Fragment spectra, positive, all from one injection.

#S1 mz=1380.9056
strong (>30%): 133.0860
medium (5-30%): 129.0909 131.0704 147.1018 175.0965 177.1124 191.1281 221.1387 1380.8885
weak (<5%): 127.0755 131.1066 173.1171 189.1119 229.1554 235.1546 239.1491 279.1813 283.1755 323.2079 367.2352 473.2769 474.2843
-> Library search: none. Formula: undetermined. Low-mass fragments fit 147.1018 C7H15O3+, 133.0860 C6H13O3+, 131.0704 C6H11O3+, 129.0909 C7H13O2+. Retention time: 7.9 min.

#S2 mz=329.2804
strong (>30%): 84.0805 [C5H10N+] 129.1020 [C6H13N2O+] 130.0860 [C6H12NO2+ (C12H25NO lost)]
medium (5-30%): 147.1126 [C6H15N2O2+ (C12H22O lost)] 329.2803 [precursor]
weak (<5%): 67.0540 71.0853 81.0696 85.1009 95.0852 101.1070 109.1010 112.0754
-> [M+H]+ of C18H36N2O3; a weak lead is Lauroyl Lysine, CCCCCCCCCCCC(=O)NCCCCC(N)C(=O)O or something close to it. Likely class: Carboxylic acids and derivatives. Retention time: 7.9 min.
Candidates for C18H36N2O3 [M+H]+, with the chance of each: Lauroyl Lysine, CCCCCCCCCCCC(=O)NCCCCC(N)C(=O)O 63%; Lys-C12:0, CCCCCCCCCCCC(=O)NC(CCCCN)C(=O)O 10%; none of these 27%

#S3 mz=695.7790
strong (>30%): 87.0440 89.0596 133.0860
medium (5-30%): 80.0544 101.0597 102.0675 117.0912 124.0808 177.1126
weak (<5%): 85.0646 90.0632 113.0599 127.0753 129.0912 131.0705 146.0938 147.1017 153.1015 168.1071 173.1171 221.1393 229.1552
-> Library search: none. Formula: undetermined. Low-mass fragments fit 133.0860 C6H13O3+, 117.0912 C6H13O2+, 101.0597 C5H9O2+, 89.0596 C4H9O2+, 87.0440 C4H7O2+. Retention time: 8.1 min.

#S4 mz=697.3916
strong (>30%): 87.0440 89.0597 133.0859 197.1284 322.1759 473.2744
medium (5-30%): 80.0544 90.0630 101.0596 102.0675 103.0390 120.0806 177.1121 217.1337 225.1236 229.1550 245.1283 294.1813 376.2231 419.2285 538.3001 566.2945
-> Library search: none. Formula: undetermined. Low-mass fragments fit 133.0859 C6H13O3+, 120.0806 C8H10N+, 103.0390 C4H7O3+, 101.0596 C5H9O2+, 89.0597 C4H9O2+, 87.0440 C4H7O2+. Retention time: 8.1 min.

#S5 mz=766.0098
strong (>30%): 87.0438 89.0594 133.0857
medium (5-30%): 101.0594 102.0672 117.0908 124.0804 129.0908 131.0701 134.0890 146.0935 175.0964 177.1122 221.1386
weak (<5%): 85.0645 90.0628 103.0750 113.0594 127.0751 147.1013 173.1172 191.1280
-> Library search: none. Formula: undetermined. Low-mass fragments fit 133.0857 C6H13O3+, 131.0701 C6H11O3+, 129.0908 C7H13O2+, 117.0908 C6H13O2+, 101.0594 C5H9O2+, 89.0594 C4H9O2+, 87.0438 C4H7O2+. Retention time: 8.1 min.

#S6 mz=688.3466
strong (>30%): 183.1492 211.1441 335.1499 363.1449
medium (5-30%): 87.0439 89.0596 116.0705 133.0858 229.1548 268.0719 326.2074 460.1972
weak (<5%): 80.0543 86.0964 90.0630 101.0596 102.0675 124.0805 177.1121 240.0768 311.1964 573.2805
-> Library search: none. Formula: undetermined. Low-mass fragments fit 133.0858 C6H13O3+, 116.0705 C5H10NO2+, 89.0596 C4H9O2+, 87.0439 C4H7O2+. Retention time: 8.1 min.

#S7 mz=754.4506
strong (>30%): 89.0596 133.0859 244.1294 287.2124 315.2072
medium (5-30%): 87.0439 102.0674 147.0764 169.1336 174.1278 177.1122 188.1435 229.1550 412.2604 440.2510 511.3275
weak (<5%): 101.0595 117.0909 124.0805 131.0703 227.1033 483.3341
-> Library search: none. Formula: undetermined. Low-mass fragments fit 174.1278 C12H16N+, 169.1336 C9H17N2O+, 147.0764 C5H11N2O3+, 133.0859 C6H13O3+, 89.0596 C4H9O2+, 87.0439 C4H7O2+. Retention time: 8.1 min.

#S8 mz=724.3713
strong (>30%): 89.0597 208.1124 [C15H14N+] 233.1288 [C13H17N2O2+] 261.1236 [C14H17N2O3+] 321.1963 [C21H25N2O+] 349.1910 [C22H25N2O2+] 376.1870 [C19H26N3O5+]
medium (5-30%): 87.0440 [C4H7O2+] 116.0706 [C5H10NO2+] 133.0860 136.0758 [C8H10NO+] 174.1279 [C12H16N+] 177.1122 279.1345 [C14H19N2O4+] 446.2436 [C27H32N3O3+] 609.3063 [C36H41N4O5+ (C5H9NO2 lost)]
weak (<5%): 91.0542 101.0596 102.0675 117.0910 229.1552 581.3124
-> Ion C41H50N5O7+, likely [M+H]+ of C41H49N5O7; structure open. Retention time: 8.1 min.

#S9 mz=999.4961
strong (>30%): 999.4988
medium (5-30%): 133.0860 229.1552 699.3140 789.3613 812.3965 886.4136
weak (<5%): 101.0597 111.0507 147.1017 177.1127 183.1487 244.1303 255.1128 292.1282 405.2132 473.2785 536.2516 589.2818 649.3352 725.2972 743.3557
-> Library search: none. Formula: undetermined. Low-mass fragments fit 147.1017 C7H15O3+, 133.0860 C6H13O3+, 101.0597 C5H9O2+. Retention time: 8.1 min.

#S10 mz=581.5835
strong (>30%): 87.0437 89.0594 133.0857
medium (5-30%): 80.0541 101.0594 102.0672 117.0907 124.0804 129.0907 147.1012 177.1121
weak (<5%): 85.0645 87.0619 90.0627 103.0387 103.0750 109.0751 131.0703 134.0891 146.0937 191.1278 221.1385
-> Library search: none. Formula: undetermined. Low-mass fragments fit 133.0857 C6H13O3+, 129.0907 C7H13O2+, 117.0907 C6H13O2+, 101.0594 C5H9O2+, 89.0594 C4H9O2+, 87.0437 C4H7O2+. Retention time: 8.1 min.

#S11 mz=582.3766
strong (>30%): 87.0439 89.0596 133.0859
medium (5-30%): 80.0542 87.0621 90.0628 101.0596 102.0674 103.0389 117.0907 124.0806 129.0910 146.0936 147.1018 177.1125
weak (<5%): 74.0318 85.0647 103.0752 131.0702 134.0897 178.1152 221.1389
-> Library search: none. Tentative formulas, best first: C28H57NO9P+ (82% of fragment height). If right, neutral C28H56NO9P, [M+H]+. Assuming C28H57NO9P+: main product ions: 177.1125 C8H17O4+, 147.1018 C7H15O3+, 133.0859 C6H13O3+, 131.0702 C6H11O3+, 129.0910 C7H13O2+, 117.0907 C6H13O2+, 103.0752 C5H11O2+, 103.0389 C4H7O3+, 101.0596 C5H9O2+, 89.0596 C4H9O2+, 87.0439 C4H7O2+, 85.0647 C5H9O+. Retention time: 8.1 min.

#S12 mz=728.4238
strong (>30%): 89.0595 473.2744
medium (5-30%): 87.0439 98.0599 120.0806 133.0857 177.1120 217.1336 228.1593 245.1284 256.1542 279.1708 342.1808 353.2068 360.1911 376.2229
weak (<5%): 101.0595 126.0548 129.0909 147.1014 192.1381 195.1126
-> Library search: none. Formula: undetermined. Low-mass fragments fit 133.0857 C6H13O3+, 120.0806 C8H10N+, 98.0599 C5H8NO+, 89.0595 C4H9O2+, 87.0439 C4H7O2+. Retention time: 8.2 min.

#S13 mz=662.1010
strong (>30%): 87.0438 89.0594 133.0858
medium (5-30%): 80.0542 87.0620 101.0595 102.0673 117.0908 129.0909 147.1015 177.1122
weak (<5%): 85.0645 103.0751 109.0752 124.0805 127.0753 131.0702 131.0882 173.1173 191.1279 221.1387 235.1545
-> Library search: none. Tentative formulas, best first: C28H24NO18+ (86% of fragment height). If right, neutral C28H20O18, [M+NH4]+. Assuming C28H24NO18+: peaks explained: 133.0858 C6H13O3+, 129.0909 C7H13O2+, 117.0908 C6H13O2+, 103.0751 C5H11O2+, 101.0595 C5H9O2+, 89.0594 C4H9O2+, 87.0438 C4H7O2+, 85.0645 C5H9O+. Retention time: 8.2 min.

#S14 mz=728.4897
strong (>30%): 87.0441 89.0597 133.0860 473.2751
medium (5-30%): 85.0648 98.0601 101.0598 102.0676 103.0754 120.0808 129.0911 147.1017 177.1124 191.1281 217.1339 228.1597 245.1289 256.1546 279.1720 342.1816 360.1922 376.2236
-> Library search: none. Formula: undetermined. Low-mass fragments fit 147.1017 C7H15O3+, 133.0860 C6H13O3+, 129.0911 C7H13O2+, 120.0808 C8H10N+, 103.0754 C5H11O2+, 101.0598 C5H9O2+, 98.0601 C5H8NO+, 89.0597 C4H9O2+, 87.0441 C4H7O2+, 85.0648 C5H9O+. Retention time: 8.2 min.

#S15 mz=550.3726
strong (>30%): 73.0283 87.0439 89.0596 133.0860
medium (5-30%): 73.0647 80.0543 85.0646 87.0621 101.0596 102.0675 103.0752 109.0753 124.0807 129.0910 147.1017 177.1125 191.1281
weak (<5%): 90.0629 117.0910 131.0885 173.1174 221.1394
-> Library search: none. Tentative formulas, best first: C29H53NNaO7+ (82% of fragment height); C31H52NO7+ (82% of fragment height). Low-mass fragments fit 147.1017 C7H15O3+, 133.0860 C6H13O3+, 129.0910 C7H13O2+, 109.0753 C6H9N2+, 103.0752 C5H11O2+, 101.0596 C5H9O2+, 89.0596 C4H9O2+, 87.0439 C4H7O2+, 85.0646 C5H9O+, 73.0647 C4H9O+, 73.0283 C3H5O2+. Retention time: 8.2 min.

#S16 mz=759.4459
strong (>30%): 473.2753
medium (5-30%): 120.0808 [C8H10N+] 160.1121 [C11H14N+] 217.1339 [C13H17N2O+] 245.1289 [C14H17N2O2+] 259.1808 [C16H23N2O+] 279.1710 287.1760 360.1920 376.2235
weak (<5%): 89.0597 98.0600 126.0550 133.0860 167.1181 195.1129 263.1393 342.1814
-> Ion formula probably C40H60N6NaO7+. Another ion of the same compound would help confirm this. Retention time: 8.2 min.

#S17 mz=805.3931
strong (>30%): 229.1546 [C11H21N2O3+] 230.1578 256.1083 [C14H14N3O2+] 284.1034 [C15H14N3O3+] 305.1286 [C19H17N2O2+] 306.1319 402.1818 [C24H24N3O3+] 403.1825 [C16H27N4O8+] 430.1764 [C25H24N3O4+] 431.1768 [C29H23N2O2+] 432.1750 578.2473
medium (5-30%): 120.0804 [C8H10N+] 147.0550 [C8H7N2O+] 215.1178 [C13H15N2O+] 217.1335 [C13H17N2O+] 255.1126 [C15H15N2O2+] 257.1111 285.1064 [C10H15N5O5+•] 404.1799 550.2526 577.2442 [C34H33N4O5+]
-> Ion C45H53N6O8+, likely [M+H]+ of C45H52N6O8; structure open. Retention time: 8.3 min.

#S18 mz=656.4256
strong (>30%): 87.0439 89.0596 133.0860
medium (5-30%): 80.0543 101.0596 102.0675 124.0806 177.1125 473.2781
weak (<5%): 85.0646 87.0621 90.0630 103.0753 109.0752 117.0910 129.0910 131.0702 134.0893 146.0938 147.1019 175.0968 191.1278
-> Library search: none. Formula: undetermined. Low-mass fragments fit 133.0860 C6H13O3+, 101.0596 C5H9O2+, 89.0596 C4H9O2+, 87.0439 C4H7O2+. Retention time: 8.3 min.

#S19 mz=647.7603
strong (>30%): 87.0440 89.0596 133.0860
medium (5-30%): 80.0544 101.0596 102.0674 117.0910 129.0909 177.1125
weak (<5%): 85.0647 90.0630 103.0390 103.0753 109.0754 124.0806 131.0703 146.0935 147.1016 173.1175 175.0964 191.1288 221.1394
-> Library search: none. Formula: undetermined. Low-mass fragments fit 133.0860 C6H13O3+, 129.0909 C7H13O2+, 117.0910 C6H13O2+, 101.0596 C5H9O2+, 89.0596 C4H9O2+, 87.0440 C4H7O2+. Retention time: 8.3 min.

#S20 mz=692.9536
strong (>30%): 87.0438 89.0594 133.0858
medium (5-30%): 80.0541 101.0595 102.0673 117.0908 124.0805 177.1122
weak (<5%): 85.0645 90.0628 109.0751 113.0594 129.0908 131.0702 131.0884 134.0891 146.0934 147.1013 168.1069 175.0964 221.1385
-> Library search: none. Formula: undetermined. Low-mass fragments fit 133.0858 C6H13O3+, 117.0908 C6H13O2+, 101.0595 C5H9O2+, 89.0594 C4H9O2+, 87.0438 C4H7O2+. Retention time: 8.3 min.

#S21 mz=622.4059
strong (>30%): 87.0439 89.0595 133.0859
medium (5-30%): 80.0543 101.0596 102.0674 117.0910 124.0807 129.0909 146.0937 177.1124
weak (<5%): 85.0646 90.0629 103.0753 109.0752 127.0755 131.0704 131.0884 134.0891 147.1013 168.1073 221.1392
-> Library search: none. Formula: undetermined. Low-mass fragments fit 133.0859 C6H13O3+, 129.0909 C7H13O2+, 117.0910 C6H13O2+, 101.0596 C5H9O2+, 89.0595 C4H9O2+, 87.0439 C4H7O2+. Retention time: 8.3 min.

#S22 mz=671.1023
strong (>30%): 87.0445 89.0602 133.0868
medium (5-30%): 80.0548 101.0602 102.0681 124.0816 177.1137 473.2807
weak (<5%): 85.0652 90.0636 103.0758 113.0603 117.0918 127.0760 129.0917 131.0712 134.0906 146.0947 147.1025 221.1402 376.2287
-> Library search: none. Formula: undetermined. Low-mass fragments fit 101.0602 C5H9O2+, 89.0602 C4H9O2+, 87.0445 C4H7O2+. Retention time: 8.3 min.

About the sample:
Species: Escherichia coli
Mass spectrometer: Orbitrap ID-X
Sample: medium: LB; extract: XAD resin; method: Orbitrap ID-X LC-MS/MS
Data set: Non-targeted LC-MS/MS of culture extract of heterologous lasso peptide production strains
